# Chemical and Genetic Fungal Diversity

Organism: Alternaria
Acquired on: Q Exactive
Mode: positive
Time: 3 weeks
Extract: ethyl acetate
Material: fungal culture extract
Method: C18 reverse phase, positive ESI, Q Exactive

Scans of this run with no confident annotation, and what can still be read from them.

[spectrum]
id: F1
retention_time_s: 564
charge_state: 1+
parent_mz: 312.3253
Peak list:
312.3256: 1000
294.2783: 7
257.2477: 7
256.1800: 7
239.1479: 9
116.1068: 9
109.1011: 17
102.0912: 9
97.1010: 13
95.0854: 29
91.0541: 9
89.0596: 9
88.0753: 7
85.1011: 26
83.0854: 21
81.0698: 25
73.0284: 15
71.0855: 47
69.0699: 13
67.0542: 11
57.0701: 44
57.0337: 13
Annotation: Likely formula C20H41NO ([M+H]+, ion C20H42NO+).
Fragment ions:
- m/z 57.0337 C3H5O+
- m/z 57.0701 C4H9+
- m/z 67.0542 C5H7+
- m/z 69.0699 C5H9+
- m/z 71.0855 C5H11+
- m/z 81.0698 C6H9+
- m/z 83.0854 C6H11+
- m/z 85.1011 C6H13+
- m/z 88.0753 C4H10NO+
- m/z 95.0854 C7H11+
- m/z 97.1010 C7H13+
- m/z 102.0912 C5H12NO+
- m/z 109.1011 C8H13+
- m/z 116.1068 C6H14NO+
- m/z 312.3256 C20H42NO+ (precursor)

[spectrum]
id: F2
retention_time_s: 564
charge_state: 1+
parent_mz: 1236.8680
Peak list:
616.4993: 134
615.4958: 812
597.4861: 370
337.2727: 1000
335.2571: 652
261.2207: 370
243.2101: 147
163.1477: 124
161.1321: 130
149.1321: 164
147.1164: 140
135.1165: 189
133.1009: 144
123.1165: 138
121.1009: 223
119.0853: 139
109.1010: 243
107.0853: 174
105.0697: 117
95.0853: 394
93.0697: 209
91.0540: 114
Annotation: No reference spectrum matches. No confident formula. Small ions: 163.1477 C12H19+, 161.1321 C12H17+, 149.1321 C11H17+, 147.1164 C11H15+, 135.1165 C10H15+, 133.1009 C10H13+, 123.1165 C9H15+, 119.0853 C9H11+, 109.1010 C8H13+, 107.0853 C8H11+, 105.0697 C8H9+, 95.0853 C7H11+, 93.0697 C7H9+, 91.0540 C7H7+.

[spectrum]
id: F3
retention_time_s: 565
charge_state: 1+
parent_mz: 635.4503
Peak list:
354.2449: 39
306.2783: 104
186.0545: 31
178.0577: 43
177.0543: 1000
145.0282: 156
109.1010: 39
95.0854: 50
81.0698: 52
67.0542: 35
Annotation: Likely COc1cc(C=CC(=O)OCCCCCCCCCCCCCCCCCCCCCCCC(=O)OCC(O)CO)ccc1O or a close isomer (C37H62O8, [M+H]+).
Structure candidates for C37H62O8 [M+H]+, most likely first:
- COc1cc(C=CC(=O)OCCCCCCCCCCCCCCCCCCCCCCCC(=O)OCC(O)CO)ccc1O: 0.72
- not listed: 0.28
Fragment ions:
- m/z 81.0698 C6H9+
- m/z 95.0854 C7H11+
- m/z 145.0282 C9H5O2+
- m/z 177.0543 C10H9O3+
